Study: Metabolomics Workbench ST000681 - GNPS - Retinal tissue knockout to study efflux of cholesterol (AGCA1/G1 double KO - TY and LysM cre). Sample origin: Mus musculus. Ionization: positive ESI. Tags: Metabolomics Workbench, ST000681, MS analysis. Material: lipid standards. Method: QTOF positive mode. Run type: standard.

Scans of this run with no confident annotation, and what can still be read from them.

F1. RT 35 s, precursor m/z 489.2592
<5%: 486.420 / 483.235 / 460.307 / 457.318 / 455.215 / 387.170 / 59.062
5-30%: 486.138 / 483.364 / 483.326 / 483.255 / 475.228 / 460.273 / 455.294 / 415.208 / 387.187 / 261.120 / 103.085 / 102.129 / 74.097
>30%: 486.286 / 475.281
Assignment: Tentative composition C26H37N2O7+. Another ion of the same compound would help confirm this. Some main peaks are unassigned, so the spectrum may be mixed.

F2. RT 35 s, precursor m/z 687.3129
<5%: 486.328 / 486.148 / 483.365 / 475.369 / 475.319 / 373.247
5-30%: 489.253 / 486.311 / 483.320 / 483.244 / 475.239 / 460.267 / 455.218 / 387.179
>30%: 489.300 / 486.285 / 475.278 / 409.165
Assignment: Not annotated.

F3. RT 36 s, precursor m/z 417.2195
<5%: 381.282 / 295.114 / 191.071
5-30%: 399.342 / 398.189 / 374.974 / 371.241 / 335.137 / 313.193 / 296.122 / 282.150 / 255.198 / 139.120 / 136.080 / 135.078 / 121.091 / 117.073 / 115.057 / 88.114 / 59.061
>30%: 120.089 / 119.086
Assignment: Fragments with one fitting formula: 119.086 C9H11+, 59.061 C2H7N2+.

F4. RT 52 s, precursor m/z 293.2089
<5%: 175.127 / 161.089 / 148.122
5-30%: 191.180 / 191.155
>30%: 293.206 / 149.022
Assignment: Candidate ion formulas, none certain: C18H29O3+, score 0.18.

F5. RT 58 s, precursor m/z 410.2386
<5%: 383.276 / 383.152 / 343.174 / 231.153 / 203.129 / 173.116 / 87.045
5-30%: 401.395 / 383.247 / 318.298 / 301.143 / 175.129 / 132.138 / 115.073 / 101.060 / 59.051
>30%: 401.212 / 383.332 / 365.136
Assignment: Fragments with one fitting formula: 132.138 C7H18NO+, 101.060 C5H9O2+.

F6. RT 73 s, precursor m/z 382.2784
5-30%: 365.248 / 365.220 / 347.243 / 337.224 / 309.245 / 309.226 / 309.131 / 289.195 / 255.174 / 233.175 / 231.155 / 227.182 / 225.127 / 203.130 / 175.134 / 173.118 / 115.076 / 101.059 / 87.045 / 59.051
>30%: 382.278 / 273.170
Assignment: Fragments with one fitting formula: 87.045 C4H7O2+. Candidate ion formulas, none certain: C18H40NO7+, score 0.29.

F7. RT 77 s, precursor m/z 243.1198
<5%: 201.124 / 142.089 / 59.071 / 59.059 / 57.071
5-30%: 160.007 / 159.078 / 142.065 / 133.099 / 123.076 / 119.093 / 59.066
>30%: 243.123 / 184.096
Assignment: Fragments with one fitting formula: 57.071 C4H9+.

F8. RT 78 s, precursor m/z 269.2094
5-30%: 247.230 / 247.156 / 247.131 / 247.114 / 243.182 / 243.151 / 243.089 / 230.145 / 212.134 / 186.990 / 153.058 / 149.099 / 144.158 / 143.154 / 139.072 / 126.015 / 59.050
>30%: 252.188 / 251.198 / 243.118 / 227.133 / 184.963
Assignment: Neutral losses: H2O to 251.198. Fragments with one fitting formula: 59.050 C3H7O+.

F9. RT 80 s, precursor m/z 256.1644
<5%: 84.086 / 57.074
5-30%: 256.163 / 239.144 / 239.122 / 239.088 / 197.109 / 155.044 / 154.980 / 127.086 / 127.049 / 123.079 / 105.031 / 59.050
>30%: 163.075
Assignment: Fragments with one fitting formula: 59.050 C3H7O+. Candidate ion formulas, none certain: C12H22N3O3+, score 0.10.

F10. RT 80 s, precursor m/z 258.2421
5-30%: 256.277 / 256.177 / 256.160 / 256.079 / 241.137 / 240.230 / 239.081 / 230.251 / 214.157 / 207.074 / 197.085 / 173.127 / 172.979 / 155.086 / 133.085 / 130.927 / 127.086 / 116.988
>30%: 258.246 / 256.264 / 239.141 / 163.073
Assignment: Neutral losses: H2O to 240.230.

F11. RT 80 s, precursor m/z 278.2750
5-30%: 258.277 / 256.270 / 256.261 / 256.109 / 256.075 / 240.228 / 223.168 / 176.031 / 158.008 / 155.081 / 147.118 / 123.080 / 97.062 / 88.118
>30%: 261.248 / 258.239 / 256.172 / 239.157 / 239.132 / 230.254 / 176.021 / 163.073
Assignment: Neutral losses: NH3 to 261.248.

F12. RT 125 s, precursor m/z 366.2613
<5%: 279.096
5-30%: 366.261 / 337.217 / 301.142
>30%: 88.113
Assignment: Fragments with one fitting formula: 88.113 C5H14N+. Candidate ion formulas, none certain: C21H36NO4+, score 0.12.

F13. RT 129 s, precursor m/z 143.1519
<5%: 126.093 / 102.090 / 60.086 / 60.052 / 60.049 / 59.069 / 57.047 / 50.963
5-30%: 101.107 [C5H13N2+ (loss of C3H6)] / 84.081 [C5H10N+ (loss of C3H9N)] / 59.061 [C2H7N2+ (loss of C6H12)]
>30%: 143.153 [precursor]
Assignment: Likely formula C8H18N2 ([M+H]+, ion C8H19N2+). Estimated probability 0.84.

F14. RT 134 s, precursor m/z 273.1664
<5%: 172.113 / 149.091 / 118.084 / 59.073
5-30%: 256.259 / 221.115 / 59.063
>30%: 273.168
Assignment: Not annotated.

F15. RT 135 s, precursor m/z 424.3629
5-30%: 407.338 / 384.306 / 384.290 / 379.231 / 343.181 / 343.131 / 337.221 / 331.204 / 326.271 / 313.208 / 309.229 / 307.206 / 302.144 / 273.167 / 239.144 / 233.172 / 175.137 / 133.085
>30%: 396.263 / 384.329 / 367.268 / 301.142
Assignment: Tentative composition C22H50NO6+. Some main peaks are unassigned, so the spectrum may be mixed.

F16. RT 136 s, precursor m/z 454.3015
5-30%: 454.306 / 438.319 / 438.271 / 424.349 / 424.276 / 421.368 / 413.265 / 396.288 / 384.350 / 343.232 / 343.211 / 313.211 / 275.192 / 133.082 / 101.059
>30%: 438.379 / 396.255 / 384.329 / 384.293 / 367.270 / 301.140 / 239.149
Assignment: Tentative composition C21H44NO9+. Possibly formed in the source. Some main peaks are unassigned, so the spectrum may be mixed.

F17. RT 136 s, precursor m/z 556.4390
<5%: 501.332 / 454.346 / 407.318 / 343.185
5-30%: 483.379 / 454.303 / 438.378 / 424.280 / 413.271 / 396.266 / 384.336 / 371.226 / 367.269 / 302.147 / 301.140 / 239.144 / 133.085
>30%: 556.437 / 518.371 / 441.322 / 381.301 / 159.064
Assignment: Candidate ion formulas, none certain: C35H58NO4+, score 0.13.

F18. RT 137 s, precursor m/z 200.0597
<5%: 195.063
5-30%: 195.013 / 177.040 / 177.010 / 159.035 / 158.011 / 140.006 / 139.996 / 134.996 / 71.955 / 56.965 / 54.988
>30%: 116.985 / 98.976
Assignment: Probably not a sample metabolite as such: calcium adduct ion, CaC7H14NO3+. Estimated probability 0.80.

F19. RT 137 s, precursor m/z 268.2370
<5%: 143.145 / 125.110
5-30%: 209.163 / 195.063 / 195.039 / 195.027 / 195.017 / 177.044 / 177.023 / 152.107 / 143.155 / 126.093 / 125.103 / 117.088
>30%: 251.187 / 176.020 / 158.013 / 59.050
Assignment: Neutral losses: C3H9N to 209.163. Fragments with one fitting formula: 143.155 C8H19N2+, 59.050 C3H7O+.

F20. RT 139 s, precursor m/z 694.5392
<5%: 514.379 / 512.342 / 498.155 / 495.391 / 453.320 / 327.206 [C18H32O3P+] / 171.024
5-30%: 579.308 / 514.417 / 512.403 [C26H59NO6P+] / 498.359 / 498.322 [C23H49NO8P+] / 470.337 / 425.312
>30%: 579.532 / 301.142
Assignment: Likely formula C37H73O8P ([M+NH4]+, ion C37H77NO8P+). Estimated probability 0.70.

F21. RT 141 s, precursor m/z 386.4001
<5%: 363.311 / 363.176 / 354.285 / 354.257 / 349.229 / 313.153 / 205.084
5-30%: 380.265 / 380.227 / 366.262 / 337.222 / 309.230 / 301.146 / 279.092 / 251.046 / 195.126 / 149.020
>30%: 386.402 [precursor] / 342.373 [C22H48NO+ (loss of C2H4O)]
Assignment: Tentative composition C24H52NO2+. A better scan would help confirm this. Estimated probability 0.72.
Candidates for C24H52NO2 [M]+, with the chance of each: 2-(2-hydroxyethoxy)ethyl-dimethyl-octadecylazanium, CCCCCCCCCCCCCCCCCC[N+](C)(C)CCOCCO: 0.34; something else: 0.66

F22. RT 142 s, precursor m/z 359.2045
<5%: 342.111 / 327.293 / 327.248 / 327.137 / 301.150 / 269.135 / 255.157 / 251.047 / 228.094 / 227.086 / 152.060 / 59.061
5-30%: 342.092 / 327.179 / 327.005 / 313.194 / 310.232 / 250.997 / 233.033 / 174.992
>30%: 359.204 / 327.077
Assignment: Tentative composition C16H32NaO7+. Another ion of the same compound would help confirm this.
